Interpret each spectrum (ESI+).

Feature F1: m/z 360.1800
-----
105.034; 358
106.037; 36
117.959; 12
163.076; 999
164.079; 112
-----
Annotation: [M+NH4]+ of C20H22O5; best candidate, uncertain: Di(propylene glycol) dibenzoate, CC(COCC(C)OC(=O)c1ccccc1)OC(=O)c1ccccc1. Confidence 0.63. Eluted at 6.0 min.
Possible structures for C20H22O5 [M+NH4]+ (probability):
- Di(propylene glycol) dibenzoate, CC(COCC(C)OC(=O)c1ccccc1)OC(=O)c1ccccc1, p=0.63
- 2-(2-benzoyloxypropoxy)propyl benzoate, CC(COC(=O)c1ccccc1)OCC(C)OC(=O)c1ccccc1, p=0.14
- 2-(1-benzoyloxypropan-2-yloxy)propyl benzoate, CC(COC(=O)c1ccccc1)OC(C)COC(=O)c1ccccc1, p=0.06
- 3-(3-benzoyloxypropoxy)propyl benzoate, O=C(OCCCOCCCOC(=O)c1ccccc1)c1ccccc1, p=0.04
- something else, p=0.13
Peaks:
- 105.034: C7H5O+
- 163.076: C10H11O2+

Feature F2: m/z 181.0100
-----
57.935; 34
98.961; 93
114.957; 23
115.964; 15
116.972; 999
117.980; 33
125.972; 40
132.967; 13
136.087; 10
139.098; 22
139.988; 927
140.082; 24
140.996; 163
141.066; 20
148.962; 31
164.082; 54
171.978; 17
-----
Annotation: Likely inorganic or metal-containing ion. A better scan would help confirm this. Confidence 0.73. Eluted at 6.0 min.

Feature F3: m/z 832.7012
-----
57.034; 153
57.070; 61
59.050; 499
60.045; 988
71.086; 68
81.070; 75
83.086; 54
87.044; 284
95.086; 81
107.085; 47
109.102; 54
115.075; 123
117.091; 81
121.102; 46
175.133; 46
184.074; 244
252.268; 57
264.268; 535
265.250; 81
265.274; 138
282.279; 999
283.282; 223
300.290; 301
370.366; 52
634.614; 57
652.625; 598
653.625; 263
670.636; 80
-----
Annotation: Low-mass fragments fit 109.102 C8H13+, 95.086 C7H11+, 87.044 C4H7O2+, 83.086 C6H11+, 81.070 C6H9+, 71.086 C5H11+, 60.045 C2H6NO+, 59.050 C3H7O+, 57.070 C4H9+, 57.034 C3H5O+. No formula scored well. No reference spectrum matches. Eluted at 6.0 min.

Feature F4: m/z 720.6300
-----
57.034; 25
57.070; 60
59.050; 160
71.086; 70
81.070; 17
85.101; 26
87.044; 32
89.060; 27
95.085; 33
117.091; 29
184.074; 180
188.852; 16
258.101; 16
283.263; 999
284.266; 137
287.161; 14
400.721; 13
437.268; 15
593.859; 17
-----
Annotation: Tentative composition C41H86NO8+. A better scan would help confirm this. Confidence 0.67. Eluted at 6.0 min.
Possible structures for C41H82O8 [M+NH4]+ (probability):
- CCCCCCCCCCCCCCCC(=O)OCCOCCOCCOCCOCCOCCOCCCCCCCCCCCCC, p=0.33
- something else, p=0.67
Peaks:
- 57.070: C4H9+
- 59.050: C3H7O+
- 71.086: C5H11+
- 184.074: C9H12O4+•
- 283.263: C18H35O2+

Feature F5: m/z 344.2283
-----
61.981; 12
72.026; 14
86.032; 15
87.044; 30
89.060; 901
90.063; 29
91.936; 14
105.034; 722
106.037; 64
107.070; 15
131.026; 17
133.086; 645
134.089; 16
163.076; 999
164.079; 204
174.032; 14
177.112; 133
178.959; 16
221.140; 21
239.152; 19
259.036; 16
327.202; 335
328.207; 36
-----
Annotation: Likely heptaethylene glycol, OCCOCCOCCOCCOCCOCCOCCO (C14H30O8, [M+NH4]+). Likely class: Organooxygen compounds. Confidence 0.89. Eluted at 6.1 min.
Possible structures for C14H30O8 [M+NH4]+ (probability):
- heptaethylene glycol, OCCOCCOCCOCCOCCOCCOCCO, p=0.89
- something else, p=0.11
Peaks:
- 89.060: C4H9O2+
- 105.034: C7H5O+
- 133.086: C6H13O3+
- 163.076: C10H11O2+
- 177.112: C8H17O4+
- 327.202: C14H31O8+ (loss of NH3)

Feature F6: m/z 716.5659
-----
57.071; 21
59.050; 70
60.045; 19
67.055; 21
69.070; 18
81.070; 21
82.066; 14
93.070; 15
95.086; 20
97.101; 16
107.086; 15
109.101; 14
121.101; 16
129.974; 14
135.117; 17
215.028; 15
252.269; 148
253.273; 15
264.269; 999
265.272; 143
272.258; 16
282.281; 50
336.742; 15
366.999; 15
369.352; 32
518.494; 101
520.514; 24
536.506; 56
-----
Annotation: Likely the lipid HexCer 34:1;O3 (C40H77NO9, [M+H]+). Confidence 0.73. Eluted at 6.1 min.
Peaks:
- 59.050: C3H7O+
- 252.269: C17H34N+
- 264.269: C18H34N+
- 282.281: C18H36NO+
- 518.494: C34H64NO2+
- 536.506: C34H66NO3+

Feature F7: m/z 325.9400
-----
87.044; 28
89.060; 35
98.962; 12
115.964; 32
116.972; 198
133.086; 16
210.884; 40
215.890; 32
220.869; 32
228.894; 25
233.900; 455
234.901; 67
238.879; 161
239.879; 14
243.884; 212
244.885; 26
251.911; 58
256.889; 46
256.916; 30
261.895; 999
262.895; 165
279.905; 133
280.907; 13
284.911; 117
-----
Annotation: Likely inorganic or metal-containing ion. Confidence 0.80. Eluted at 6.1 min.

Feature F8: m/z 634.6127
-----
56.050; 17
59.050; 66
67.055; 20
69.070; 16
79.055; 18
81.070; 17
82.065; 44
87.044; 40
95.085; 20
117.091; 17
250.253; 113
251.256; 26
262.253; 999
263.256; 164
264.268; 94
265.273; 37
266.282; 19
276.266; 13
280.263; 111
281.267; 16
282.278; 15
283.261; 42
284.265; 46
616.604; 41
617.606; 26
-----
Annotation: Tentatively the lipid Cer 41:2;O2 (C41H79NO3, [M+H]+). Confidence 0.64. Eluted at 6.1 min.
Peaks:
- 59.050: C3H7O+
- 82.065: C5H8N+
- 87.044: C4H7O2+
- 250.253: C17H32N+
- 262.253: C18H32N+
- 264.268: C18H34N+
- 280.263: C18H34NO+
- 616.604: C41H78NO2+ (loss of H2O)

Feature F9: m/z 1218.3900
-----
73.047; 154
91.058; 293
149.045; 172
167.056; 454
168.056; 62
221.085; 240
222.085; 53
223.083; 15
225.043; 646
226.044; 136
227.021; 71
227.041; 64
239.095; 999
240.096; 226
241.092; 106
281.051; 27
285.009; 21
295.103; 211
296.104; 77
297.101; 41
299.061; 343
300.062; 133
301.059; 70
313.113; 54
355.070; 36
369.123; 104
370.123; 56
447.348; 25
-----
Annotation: Likely siloxane background ion. Confidence 0.95. Eluted at 6.1 min.

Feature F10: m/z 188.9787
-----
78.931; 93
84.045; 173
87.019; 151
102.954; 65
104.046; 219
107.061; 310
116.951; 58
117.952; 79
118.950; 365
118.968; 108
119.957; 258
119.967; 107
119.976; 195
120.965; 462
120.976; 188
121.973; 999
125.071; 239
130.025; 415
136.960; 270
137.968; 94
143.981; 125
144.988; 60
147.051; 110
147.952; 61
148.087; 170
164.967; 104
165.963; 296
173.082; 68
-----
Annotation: Likely inorganic or metal-containing ion. A better scan would help confirm this. Confidence 0.78. Eluted at 6.1 min.

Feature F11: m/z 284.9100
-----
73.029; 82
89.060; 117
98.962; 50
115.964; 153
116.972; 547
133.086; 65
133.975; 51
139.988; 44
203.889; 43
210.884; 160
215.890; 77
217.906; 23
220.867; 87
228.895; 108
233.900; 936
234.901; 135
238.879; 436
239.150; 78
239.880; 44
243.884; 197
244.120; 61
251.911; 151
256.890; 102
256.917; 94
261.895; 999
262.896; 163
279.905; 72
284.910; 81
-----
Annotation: Likely inorganic or metal-containing ion. Confidence 0.80. Eluted at 6.1 min.

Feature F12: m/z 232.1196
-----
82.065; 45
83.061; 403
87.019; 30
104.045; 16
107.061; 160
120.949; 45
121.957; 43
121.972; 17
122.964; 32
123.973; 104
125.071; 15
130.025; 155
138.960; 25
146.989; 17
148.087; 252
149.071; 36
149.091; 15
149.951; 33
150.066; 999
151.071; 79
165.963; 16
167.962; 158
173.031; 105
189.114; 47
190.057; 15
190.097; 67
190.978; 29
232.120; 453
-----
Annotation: Likely formula C11H13N5O ([M+H]+, ion C11H14N5O+). Confidence 0.84. Eluted at 6.1 min.
Peaks:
- 82.065: C5H8N+
- 83.061: C4H7N2+
- 107.061: C6H7N2+
- 148.087: C8H10N3+ (loss of C3H4N2O)
- 150.066: C7H8N3O+ (loss of C4H6N2)
- 189.114: C10H13N4+ (loss of HNCO)
- 190.097: C10H12N3O+ (loss of CH2N2)
- 232.120: C11H14N5O+ precursor

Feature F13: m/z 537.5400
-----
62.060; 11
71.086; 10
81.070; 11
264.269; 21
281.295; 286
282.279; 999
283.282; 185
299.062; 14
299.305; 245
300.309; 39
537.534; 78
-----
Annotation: Tentatively N-[2-(hexadecanoylamino)ethyl]hexadecanamide, CCCCCCCCCCCCCCCC(=O)NCCNC(=O)CCCCCCCCCCCCCCC or a related isomer (C34H68N2O2, [M+H]+). Confidence 0.68. Eluted at 6.2 min.
Possible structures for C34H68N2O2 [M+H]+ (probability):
- N-[2-(hexadecanoylamino)ethyl]hexadecanamide, CCCCCCCCCCCCCCCC(=O)NCCNC(=O)CCCCCCCCCCCCCCC, p=0.68
- something else, p=0.32
Peaks:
- 281.295: C18H37N2+
- 282.279: C18H36NO+
- 299.305: C18H39N2O+
- 537.534: C34H69N2O2+ precursor

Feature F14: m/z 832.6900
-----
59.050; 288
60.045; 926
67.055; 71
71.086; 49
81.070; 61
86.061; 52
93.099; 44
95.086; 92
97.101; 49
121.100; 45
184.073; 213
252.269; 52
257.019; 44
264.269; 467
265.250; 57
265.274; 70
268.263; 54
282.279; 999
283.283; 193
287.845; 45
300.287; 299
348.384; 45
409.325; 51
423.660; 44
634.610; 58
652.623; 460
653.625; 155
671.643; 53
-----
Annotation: Tentative composition C47H94NO10+. This ion alone may not settle the call. Confidence 0.73. Eluted at 6.2 min.
Peaks:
- 59.050: C3H7O+
- 60.045: C2H6NO+
- 67.055: C5H7+
- 71.086: C5H11+
- 81.070: C6H9+
- 86.061: C4H8NO+
- 95.086: C7H11+
- 97.101: C7H13+
- 121.100: C9H13+
- 184.073: C9H12O4+•
- 252.269: C17H34N+
- 264.269: C18H34N+
- 268.263: C17H34NO+
- 282.279: C18H36NO+
- 634.610: C41H80NO3+
- 652.623: C41H82NO4+

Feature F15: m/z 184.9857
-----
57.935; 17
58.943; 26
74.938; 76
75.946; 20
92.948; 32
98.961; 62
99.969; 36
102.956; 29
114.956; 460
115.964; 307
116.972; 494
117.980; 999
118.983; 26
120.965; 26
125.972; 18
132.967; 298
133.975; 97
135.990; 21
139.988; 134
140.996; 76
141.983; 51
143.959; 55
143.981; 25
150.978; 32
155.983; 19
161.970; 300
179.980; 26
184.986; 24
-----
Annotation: Likely inorganic or metal-containing ion. Confidence 0.80. Eluted at 6.2 min.

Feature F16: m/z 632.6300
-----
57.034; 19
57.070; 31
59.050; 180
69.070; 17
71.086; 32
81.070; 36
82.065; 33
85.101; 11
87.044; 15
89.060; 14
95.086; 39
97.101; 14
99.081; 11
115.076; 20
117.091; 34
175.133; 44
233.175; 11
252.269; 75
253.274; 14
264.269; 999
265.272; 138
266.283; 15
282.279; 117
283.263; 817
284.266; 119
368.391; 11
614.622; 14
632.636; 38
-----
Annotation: Tentatively the lipid Cer 42:1;O2 (C42H83NO3, [M+H-H2O]+). A better scan would help confirm this. Confidence 0.55. Eluted at 6.2 min.
Peaks:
- 59.050: C3H7O+
- 252.269: C17H34N+
- 264.269: C18H34N+
- 282.279: C18H36NO+
- 283.263: C18H35O2+
- 632.636: C42H82NO2+ precursor

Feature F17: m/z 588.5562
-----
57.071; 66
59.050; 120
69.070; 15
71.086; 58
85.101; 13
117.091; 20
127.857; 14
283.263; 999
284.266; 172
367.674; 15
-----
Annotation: Tentatively 2-[2-(2-tridecoxyethoxy)ethoxy]ethyl hexadecanoate, CCCCCCCCCCCCCCCC(=O)OCCOCCOCCOCCCCCCCCCCCCC or a related isomer (C35H70O5, [M+NH4]+). Confidence 0.51. Eluted at 6.2 min.
Possible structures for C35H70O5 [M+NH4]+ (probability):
- 2-[2-(2-tridecoxyethoxy)ethoxy]ethyl hexadecanoate, CCCCCCCCCCCCCCCC(=O)OCCOCCOCCOCCCCCCCCCCCCC, p=0.51
- something else, p=0.49
Peaks:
- 57.071: C4H9+
- 59.050: C3H7O+
- 71.086: C5H11+
- 283.263: C18H35O2+

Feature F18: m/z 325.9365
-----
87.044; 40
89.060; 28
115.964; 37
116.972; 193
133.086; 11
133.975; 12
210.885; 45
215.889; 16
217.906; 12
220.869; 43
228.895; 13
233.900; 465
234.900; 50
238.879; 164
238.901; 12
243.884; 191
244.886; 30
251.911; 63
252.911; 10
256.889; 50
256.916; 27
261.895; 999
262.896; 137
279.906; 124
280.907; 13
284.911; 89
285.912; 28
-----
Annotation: Likely inorganic or metal-containing ion. Confidence 0.80. Eluted at 6.3 min.

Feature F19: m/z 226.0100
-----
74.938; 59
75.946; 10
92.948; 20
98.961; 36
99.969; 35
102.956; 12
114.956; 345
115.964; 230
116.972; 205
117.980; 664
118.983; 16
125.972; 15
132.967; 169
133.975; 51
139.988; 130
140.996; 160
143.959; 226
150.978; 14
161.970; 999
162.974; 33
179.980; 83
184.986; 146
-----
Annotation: Likely inorganic or metal-containing ion. Confidence 0.80. Eluted at 6.3 min.

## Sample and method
Organism or sample type: Homo sapiens
MS platform: Q Exactive
Extract: ethanol-water (9:1)
Method: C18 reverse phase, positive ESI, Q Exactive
Material: feces
Time: day 1
